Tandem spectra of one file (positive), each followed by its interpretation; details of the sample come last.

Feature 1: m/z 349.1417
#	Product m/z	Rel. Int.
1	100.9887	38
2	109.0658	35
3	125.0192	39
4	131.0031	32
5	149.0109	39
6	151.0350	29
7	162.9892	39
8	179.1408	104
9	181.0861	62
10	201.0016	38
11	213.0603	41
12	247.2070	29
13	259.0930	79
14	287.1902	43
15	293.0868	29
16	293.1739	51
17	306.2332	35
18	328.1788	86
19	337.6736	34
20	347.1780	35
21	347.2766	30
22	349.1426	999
Best ion formula, uncertain: C20H22NaO4+. This scan alone may not settle the call. It comes off at 10.3 min.

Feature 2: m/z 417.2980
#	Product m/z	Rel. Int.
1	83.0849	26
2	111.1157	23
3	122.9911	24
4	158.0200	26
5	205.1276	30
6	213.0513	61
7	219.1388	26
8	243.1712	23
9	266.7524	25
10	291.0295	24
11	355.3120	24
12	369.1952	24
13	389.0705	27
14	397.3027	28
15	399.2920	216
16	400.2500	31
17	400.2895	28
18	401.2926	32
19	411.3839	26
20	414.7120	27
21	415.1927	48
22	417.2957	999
Best ion formula, uncertain: C24H42NaO4+. This scan alone may not settle the call. It comes off at 10.1 min.

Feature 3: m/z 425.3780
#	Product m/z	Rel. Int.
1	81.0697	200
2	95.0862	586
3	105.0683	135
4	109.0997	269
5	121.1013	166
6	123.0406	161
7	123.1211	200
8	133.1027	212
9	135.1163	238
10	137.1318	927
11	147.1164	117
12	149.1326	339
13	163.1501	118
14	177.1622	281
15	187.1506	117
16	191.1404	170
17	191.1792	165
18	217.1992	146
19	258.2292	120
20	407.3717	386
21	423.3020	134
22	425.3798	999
Fragments with one fitting formula: 149.1326 C11H17+, 147.1164 C11H15+, 137.1318 C10H17+, 135.1163 C10H15+, 121.1013 C9H13+, 81.0697 C6H9+. It comes off at 10.1 min.

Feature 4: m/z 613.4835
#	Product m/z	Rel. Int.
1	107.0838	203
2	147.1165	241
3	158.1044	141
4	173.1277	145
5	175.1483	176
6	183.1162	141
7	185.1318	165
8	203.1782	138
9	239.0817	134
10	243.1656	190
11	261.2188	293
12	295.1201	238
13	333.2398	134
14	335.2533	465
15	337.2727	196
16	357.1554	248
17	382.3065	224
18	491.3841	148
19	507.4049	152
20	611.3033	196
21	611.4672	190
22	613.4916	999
Fragments with one fitting formula: 147.1165 C11H15+. It comes off at 10.3 min.

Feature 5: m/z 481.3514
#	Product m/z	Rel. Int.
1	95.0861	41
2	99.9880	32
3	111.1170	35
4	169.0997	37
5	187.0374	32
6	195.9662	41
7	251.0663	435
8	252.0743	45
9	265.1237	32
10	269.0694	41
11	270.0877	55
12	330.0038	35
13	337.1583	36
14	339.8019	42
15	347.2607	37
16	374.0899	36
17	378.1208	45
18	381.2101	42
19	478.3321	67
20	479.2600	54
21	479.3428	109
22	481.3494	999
Fragments with one fitting formula: 111.1170 C8H15+, 95.0861 C7H11+. It comes off at 10.2 min.

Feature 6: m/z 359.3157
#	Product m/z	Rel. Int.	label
1	75.0434	65	C3H7O2+
2	81.0695	125	C6H9+
3	83.0849	139	C6H11+
4	85.1008	302	C6H13+
5	95.0857	240	C7H11+
6	97.1000	183	C7H13+
7	109.0999	155
8	111.1111	43
9	113.1319	61	C8H17+
10	123.1173	134	C9H15+
11	137.1347	68
12	143.0148	97
13	155.1801	41	C11H23+
14	175.0381	40
15	179.1777	39
16	249.2554	87
17	267.2704	676
18	268.2664	76
19	285.2765	100
20	303.3006	37
21	341.3053	999	C21H41O3+ loss of H2O
22	342.3051	161
Composition C21H43O4+; not identified further. This scan alone may not settle the call. It comes off at 10.3 min.

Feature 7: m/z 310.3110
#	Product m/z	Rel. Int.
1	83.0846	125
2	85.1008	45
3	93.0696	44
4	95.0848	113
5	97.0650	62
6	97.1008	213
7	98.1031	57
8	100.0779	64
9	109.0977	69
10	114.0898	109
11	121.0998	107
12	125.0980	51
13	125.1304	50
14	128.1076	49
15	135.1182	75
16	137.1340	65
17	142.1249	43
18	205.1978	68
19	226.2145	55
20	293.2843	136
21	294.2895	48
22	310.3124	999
Candidate ion formulas, none certain: C20H40NO+ (score 0.64, explains 44%). If right, neutral C20H39NO, [M+H]+. Assuming C20H40NO+: fragment formulas: 293.2843 C20H37O+, 128.1076 C7H14NO+, 97.1008 C7H13+, 97.0650 C6H9O+, 95.0848 C7H11+, 93.0696 C7H9+, 85.1008 C6H13+, 83.0846 C6H11+. Mass differences fit NH3 to 293.2843. It comes off at 10.3 min.

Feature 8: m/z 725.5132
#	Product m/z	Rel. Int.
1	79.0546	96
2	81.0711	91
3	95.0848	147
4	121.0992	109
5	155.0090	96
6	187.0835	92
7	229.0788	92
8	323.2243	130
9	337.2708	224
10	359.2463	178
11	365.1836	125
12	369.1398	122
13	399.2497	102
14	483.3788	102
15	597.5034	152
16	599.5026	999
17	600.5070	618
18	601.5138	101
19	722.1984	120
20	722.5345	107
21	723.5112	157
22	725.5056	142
C41H74O8P+; most likely C41H73O8P as [M+H]+. No structure assigned. It comes off at 10.2 min.

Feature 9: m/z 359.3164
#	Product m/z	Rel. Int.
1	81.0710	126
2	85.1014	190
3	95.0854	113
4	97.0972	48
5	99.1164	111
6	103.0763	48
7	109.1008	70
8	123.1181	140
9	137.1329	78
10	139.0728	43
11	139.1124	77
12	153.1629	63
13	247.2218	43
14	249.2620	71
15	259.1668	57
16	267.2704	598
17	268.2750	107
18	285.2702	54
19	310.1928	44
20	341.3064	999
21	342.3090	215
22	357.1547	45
Composition C21H43O4+; not identified further. This scan alone may not settle the call. It comes off at 10.3 min.

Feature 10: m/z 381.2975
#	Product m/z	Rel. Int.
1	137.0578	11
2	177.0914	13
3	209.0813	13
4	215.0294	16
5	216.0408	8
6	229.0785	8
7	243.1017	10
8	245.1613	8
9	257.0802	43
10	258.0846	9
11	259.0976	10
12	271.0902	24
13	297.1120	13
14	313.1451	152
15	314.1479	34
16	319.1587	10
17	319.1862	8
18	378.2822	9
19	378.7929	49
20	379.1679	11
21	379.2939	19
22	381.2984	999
Composition C21H42NaO4+; not identified further. This ion alone may not settle the call. It comes off at 10.3 min.

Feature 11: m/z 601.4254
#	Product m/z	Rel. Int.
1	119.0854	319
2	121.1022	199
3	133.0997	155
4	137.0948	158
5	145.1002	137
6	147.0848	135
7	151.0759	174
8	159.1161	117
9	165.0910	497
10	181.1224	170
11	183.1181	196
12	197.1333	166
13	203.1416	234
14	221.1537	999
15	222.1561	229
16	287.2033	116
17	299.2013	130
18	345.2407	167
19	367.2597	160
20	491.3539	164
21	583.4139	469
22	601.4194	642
Mass differences fit H2O to 583.4139. Fragments with one fitting formula: 159.1161 C12H15+, 151.0759 C9H11O2+, 145.1002 C11H13+, 119.0854 C9H11+. It comes off at 10.4 min.

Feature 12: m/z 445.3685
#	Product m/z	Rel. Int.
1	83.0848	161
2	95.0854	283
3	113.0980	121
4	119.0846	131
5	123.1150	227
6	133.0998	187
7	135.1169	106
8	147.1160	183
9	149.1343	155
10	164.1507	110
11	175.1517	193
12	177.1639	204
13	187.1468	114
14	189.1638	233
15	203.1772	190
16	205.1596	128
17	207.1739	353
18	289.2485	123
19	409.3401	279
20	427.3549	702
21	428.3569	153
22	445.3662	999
Composition C29H49O3+; not identified further. It comes off at 10.4 min.

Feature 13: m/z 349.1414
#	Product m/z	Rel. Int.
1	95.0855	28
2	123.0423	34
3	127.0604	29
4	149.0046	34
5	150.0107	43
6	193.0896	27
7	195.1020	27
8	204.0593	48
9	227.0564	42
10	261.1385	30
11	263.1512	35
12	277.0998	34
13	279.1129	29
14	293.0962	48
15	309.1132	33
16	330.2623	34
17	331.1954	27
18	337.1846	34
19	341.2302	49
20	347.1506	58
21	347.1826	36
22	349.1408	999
Best ion formula, uncertain: C20H22NaO4+. This scan alone may not settle the call. It comes off at 10.3 min.

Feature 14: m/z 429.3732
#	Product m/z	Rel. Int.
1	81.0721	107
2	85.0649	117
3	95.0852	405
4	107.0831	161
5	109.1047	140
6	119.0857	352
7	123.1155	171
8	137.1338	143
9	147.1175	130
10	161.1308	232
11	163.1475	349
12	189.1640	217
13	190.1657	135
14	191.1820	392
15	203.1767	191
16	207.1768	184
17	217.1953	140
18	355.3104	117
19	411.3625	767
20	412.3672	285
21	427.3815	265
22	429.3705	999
Composition C29H49O2+; not identified further. It comes off at 10.1 min.

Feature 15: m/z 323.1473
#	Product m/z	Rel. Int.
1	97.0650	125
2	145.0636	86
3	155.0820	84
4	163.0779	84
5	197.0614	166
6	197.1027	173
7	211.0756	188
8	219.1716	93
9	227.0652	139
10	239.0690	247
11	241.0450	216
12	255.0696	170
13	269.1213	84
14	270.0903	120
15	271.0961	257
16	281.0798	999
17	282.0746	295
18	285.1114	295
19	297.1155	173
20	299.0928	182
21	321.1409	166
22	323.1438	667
Fragments with one fitting formula: 97.0650 C6H9O+. It comes off at 10.2 min.

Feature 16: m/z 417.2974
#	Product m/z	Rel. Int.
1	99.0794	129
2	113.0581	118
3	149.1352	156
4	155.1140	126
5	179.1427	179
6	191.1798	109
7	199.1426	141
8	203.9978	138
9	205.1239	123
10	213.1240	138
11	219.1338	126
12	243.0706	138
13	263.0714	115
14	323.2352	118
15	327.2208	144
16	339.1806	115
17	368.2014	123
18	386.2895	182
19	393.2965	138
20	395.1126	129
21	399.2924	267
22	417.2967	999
Best ion formula, uncertain: C24H42NaO4+. This scan alone may not settle the call. It comes off at 10.1 min.

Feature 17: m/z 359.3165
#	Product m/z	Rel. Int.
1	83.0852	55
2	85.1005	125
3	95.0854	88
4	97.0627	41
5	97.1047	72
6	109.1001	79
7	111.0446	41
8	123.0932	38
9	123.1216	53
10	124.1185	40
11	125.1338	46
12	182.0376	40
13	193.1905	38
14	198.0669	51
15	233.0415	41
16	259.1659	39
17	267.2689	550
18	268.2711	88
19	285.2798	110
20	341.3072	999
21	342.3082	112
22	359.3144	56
Composition C21H43O4+; not identified further. This scan alone may not settle the call. It comes off at 10.2 min.

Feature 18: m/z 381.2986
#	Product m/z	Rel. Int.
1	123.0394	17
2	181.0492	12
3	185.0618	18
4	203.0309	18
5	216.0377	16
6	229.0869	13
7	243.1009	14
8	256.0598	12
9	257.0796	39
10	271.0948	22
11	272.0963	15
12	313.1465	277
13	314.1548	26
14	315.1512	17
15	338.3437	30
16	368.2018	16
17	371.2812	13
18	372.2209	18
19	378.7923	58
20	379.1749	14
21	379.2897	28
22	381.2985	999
Composition C21H42NaO4+; not identified further. This ion alone may not settle the call. It comes off at 10.3 min.

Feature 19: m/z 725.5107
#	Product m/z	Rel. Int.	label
1	81.0689	73	C6H9+
2	107.0831	70
3	121.1022	136
4	137.1320	80	C10H17+
5	163.1517	83
6	164.0770	76
7	269.0302	90
8	279.0941	76
9	293.8801	78
10	330.1096	78
11	337.2672	151
12	337.2956	75
13	403.1920	138
14	458.4315	70
15	470.3313	70
16	481.3745	76
17	507.7715	75
18	548.4762	78
19	599.5003	999	C39H67O4+
20	600.5080	427	C39H68O4+•
21	601.5092	95
22	723.4904	81
[M+H]+ of C41H73O8P; probably CCCCCC=CCC=CCCCCCCCC(=O)OCC(COP(=O)(O)OCC)OC(=O)CCCCCCCC=CCC=CCCCCC or a near isomer. Likely class: Glycerophospholipids. It comes off at 10.2 min.
Structure candidates for C41H73O8P [M+H]+, most likely first: CCCCCC=CCC=CCCCCCCCC(=O)OCC(COP(=O)(O)OCC)OC(=O)CCCCCCCC=CCC=CCCCCC: 20%; CCC=CCC=CCC=CCCCCCCCCCC(=O)OC(COC(=O)CCCCCCCC=CCCCCCC)COP(=O)(O)OCC: 11%; CCCCC=CCCCCCCCC(=O)OCC(COP(=O)(O)OCC)OC(=O)CCCCCCCCC=CCC=CCC=CCCCCC: 7%; CCCC=CCC=CCCCCCCCC(=O)OCC(COP(=O)(O)OCC)OC(=O)CCCCCCCCCC=CCC=CCCCCC: 4%; CCCCC=CCC=CCCCCCCCC(=O)OCC(COP(=O)(O)OCC)OC(=O)CCCCCCCC=CCC=CCCCCCC: 4%; other: 54%

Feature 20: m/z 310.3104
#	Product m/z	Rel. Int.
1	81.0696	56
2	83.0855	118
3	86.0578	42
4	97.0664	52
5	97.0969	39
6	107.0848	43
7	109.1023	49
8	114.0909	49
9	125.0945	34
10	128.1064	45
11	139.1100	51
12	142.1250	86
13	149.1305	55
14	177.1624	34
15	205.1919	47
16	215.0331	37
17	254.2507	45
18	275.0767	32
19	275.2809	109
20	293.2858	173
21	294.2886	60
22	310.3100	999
Composition C20H40NO+; not identified further. It comes off at 10.4 min.

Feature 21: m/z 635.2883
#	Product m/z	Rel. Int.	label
1	381.2993	60
2	432.1928	22
3	433.1979	19
4	445.2034	32
5	446.2076	33	C26H28N3O4+
6	447.2165	52
7	460.2246	21
8	473.2309	20
9	474.2037	20
10	475.2141	52
11	476.2153	25
12	487.2137	18
13	489.2216	18
14	519.2357	31
15	547.2732	48	C36H37NO4+•
16	575.2667	247	C35H35N4O4+ loss of C2H4O2
17	576.2706	93
18	577.2798	21	C35H37N4O4+ loss of C2H2O2
19	607.2894	45	C36H39N4O5+ loss of CO
20	608.2910	31
21	633.4736	22
22	635.2885	999	C37H39N4O6+ (precursor)
C37H39N4O6+; most likely C37H38N4O6 as [M+H]+. No structure assigned. This scan alone may not settle the call. It comes off at 10.3 min.

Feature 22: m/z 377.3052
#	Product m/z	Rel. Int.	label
1	83.0854	75	C6H11+
2	111.0805	83	C7H11O+
3	121.1010	114	C9H13+
4	123.0786	93
5	135.0786	56
6	144.0893	55
7	157.0160	60
8	179.1424	800	C12H19O+
9	203.0311	59
10	215.0354	74
11	223.1380	55
12	257.0788	173
13	292.8482	49
14	303.2720	94
15	313.1417	105
16	328.0650	52
17	331.0483	60
18	331.2632	78	C22H35O2+ loss of C2H6O
19	337.1838	53
20	345.0568	55
21	375.2733	49
22	377.3065	999	C24H41O3+ (precursor)
Best ion formula, uncertain: C24H41O3+. It comes off at 10.1 min.
Structure candidates for C24H40O3 [M+H]+, most likely first: CP 55, CCCCCCC(C)(C)c1ccc(C2CC(O)CCC2CCCO)c(O)c1: 9%; CCCCCc1oc(CCCCCCCCC=CC(=O)OCC)c(C)c1C: 6%; CCCCCCC(C)(C)c1cccc(O)c1C1CC(O)CCC1CCCO: 3%; other: 82%

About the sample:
Organism: Citrus sinensis
Acquired on: maXis 4G
Preparation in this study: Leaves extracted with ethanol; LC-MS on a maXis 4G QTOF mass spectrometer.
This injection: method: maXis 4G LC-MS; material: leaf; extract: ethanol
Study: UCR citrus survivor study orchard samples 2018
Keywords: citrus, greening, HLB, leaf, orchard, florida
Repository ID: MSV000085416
